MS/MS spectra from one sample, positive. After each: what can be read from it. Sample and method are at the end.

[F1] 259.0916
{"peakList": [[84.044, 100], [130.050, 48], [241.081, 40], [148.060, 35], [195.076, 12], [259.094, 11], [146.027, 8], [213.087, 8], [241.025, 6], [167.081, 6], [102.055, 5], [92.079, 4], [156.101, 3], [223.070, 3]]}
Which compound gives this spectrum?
[M+H-H2O]+ of C10H16N2O7; a weak lead is Glu-glu, NC(CCC(=O)O)C(=O)NC(CCC(=O)O)C(=O)O or something close to it. Likely class: Carboxylic acids and derivatives. RT = 5.4 min.
Candidates, with the chance of each: Glu-glu, NC(CCC(=O)O)C(=O)NC(CCC(=O)O)C(=O)O as [M+H-H2O]+ (0.53) | PyroGlu-Glu, O=C(O)CCC(NC(=O)C1CCC(=O)N1)C(=O)O as [M+H]+ (0.17) | .gamma.-Glutamyl-L-glutamic Acid, NC(CCC(=O)NC(CCC(=O)O)C(=O)O)C(=O)O as [M+H-H2O]+ (0.08) | other (0.22)
Peaks: m/z 84.044 C4H6NO+ (loss of C6H9NO5) | m/z 102.055 C4H8NO2+ (loss of C6H7NO4) | m/z 130.050 C5H8NO3+ (loss of C5H7NO3) | m/z 148.060 C5H10NO4+ (loss of C5H5NO2) | m/z 167.081 C8H11N2O2+ (loss of C2H4O4) | m/z 195.076 C9H11N2O3+ (loss of CH2O2 + H2O) | m/z 213.087 C9H13N2O4+ (loss of CH2O2) | m/z 241.081 C10H13N2O5+ (loss of H2O) | m/z 259.094 C10H15N2O6+ precursor

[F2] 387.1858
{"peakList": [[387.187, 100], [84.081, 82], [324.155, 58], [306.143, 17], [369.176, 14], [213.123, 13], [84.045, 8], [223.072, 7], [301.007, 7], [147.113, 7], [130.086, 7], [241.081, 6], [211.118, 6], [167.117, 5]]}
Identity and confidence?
Tentative composition C16H27N4O7+. RT = 5.4 min.
Peaks: m/z 84.045 C4H6NO+ | m/z 84.081 C5H10N+ | m/z 130.086 C6H12NO2+ | m/z 147.113 C6H15N2O2+ | m/z 167.117 C9H15N2O+ | m/z 211.118 C9H15N4O2+ (loss of C7H12O5) | m/z 213.123 C10H17N2O3+ (loss of C6H10N2O4) | m/z 241.081 C10H13N2O5+ (loss of C6H14N2O2) | m/z 324.155 C15H22N3O5+ (loss of CH5NO2) | m/z 369.176 C16H25N4O6+ (loss of H2O) | m/z 387.187 C16H27N4O7+ precursor

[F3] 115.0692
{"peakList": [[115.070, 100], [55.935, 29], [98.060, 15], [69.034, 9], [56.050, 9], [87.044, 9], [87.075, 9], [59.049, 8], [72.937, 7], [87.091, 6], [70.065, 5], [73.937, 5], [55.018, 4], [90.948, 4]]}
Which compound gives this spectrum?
Precursor loses CO to 87.075. RT = 5.4 min

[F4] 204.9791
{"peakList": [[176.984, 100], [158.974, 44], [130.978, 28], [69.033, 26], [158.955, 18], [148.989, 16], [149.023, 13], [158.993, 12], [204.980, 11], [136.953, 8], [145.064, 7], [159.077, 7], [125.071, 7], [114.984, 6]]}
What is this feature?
Precursor loses CO to 176.984, CH2O2 to 158.974, C2H2O3 to 130.978. Small ions: 69.033 C4H5O+. RT = 5.4 min

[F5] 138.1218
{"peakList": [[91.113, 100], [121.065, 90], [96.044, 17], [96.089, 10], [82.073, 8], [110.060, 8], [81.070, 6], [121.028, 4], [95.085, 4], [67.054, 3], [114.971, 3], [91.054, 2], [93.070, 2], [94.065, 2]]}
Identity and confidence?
No annotation. RT = 5.4 min

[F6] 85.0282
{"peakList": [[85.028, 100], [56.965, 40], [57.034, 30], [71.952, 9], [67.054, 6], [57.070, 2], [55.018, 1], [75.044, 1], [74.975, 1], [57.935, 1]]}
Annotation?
C4H5O2+; most likely C4H4O2 as [M+H]+. No structure assigned. RT = 5.4 min

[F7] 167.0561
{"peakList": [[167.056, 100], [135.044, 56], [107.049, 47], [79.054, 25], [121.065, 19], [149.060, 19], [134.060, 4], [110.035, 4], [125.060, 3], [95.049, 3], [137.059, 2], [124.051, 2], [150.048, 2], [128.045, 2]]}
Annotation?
Tentative composition C6H7N4O2+. This ion alone may not settle the call. RT = 5.4 min

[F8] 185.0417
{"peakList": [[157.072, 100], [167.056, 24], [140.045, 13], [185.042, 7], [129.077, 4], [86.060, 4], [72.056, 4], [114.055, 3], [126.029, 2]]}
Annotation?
Tentative composition C6H10NaO5+. This ion alone may not settle the call. Some main peaks are unassigned, so the spectrum may be mixed. RT = 5.4 min

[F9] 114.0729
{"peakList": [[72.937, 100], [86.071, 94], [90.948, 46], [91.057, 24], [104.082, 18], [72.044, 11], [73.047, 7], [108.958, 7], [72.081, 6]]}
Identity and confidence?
No confident match or formula. RT = 5.4 min

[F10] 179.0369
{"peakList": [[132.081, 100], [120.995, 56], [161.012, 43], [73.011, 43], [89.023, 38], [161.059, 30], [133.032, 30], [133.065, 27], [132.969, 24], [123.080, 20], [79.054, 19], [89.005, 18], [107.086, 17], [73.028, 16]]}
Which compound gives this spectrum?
C6H11O4S+; most likely C6H10O4S as [M+H]+. No structure assigned. RT = 5.4 min

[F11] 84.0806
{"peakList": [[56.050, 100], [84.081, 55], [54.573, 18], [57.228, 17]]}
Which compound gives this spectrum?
C5H10N+; most likely C5H9N as [M+H]+. No structure assigned. This scan alone may not settle the call. RT = 5.4 min.
Peaks: m/z 56.050 C3H6N+ (loss of C2H4) | m/z 84.081 C5H10N+ precursor

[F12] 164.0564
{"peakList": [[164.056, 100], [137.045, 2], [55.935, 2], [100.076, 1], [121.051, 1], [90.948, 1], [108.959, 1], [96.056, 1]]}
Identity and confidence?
[M+H]+ of C6H5N5O; best candidate, uncertain: Pterin, Nc1nc(O)c2nccnc2n1. RT = 5.5 min

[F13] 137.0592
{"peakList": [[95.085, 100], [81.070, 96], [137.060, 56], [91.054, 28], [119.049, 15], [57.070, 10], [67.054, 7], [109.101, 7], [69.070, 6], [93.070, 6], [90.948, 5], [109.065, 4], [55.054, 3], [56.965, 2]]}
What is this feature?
Ion formula C8H9O2+; adduct and structure open. RT = 5.5 min.
Candidates for C8H8O2 [M+H]+, with the chance of each: Phenylacetic acid, O=C(O)Cc1ccccc1 (0.06) | 3a,4,6,6a-tetrahydropentalene-1,5-dione, O=C1CC2C=CC(=O)C2C1 (0.04) | 1-methylidene-5,6-dihydro-4H-cyclopenta[c]furan-3-one, C=C1OC(=O)C2=C1CCC2 (0.04) | 4-oxatricyclo[4.2.1.03,7]non-1-en-5-one, O=C1OC2C=C3CC1C2C3 (0.03) | other (0.83)
Peaks: m/z 67.054 C5H7+ (loss of C3H2O2) | m/z 81.070 C6H9+ (loss of C2O2) | m/z 91.054 C7H7+ (loss of CH2O2) | m/z 93.070 C7H9+ (loss of CO2) | m/z 119.049 C8H7O+ (loss of H2O) | m/z 137.060 C8H9O2+ precursor

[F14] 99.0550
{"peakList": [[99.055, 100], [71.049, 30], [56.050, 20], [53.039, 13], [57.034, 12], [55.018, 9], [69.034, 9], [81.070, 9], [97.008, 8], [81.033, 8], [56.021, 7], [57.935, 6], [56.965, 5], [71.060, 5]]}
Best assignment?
Ion formula C4H7N2O+; adduct and structure open. This scan alone may not settle the call. RT = 5.5 min

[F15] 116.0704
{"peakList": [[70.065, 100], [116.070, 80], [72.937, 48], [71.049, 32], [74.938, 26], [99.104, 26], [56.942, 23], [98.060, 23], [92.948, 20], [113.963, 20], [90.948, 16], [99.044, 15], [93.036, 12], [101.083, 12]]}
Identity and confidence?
Ion formula C5H10NO2+; adduct and structure open. RT = 5.5 min

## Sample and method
Organism: Homo sapiens
Method: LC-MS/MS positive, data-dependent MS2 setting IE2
Treatment: smokers
Material: urine
Title: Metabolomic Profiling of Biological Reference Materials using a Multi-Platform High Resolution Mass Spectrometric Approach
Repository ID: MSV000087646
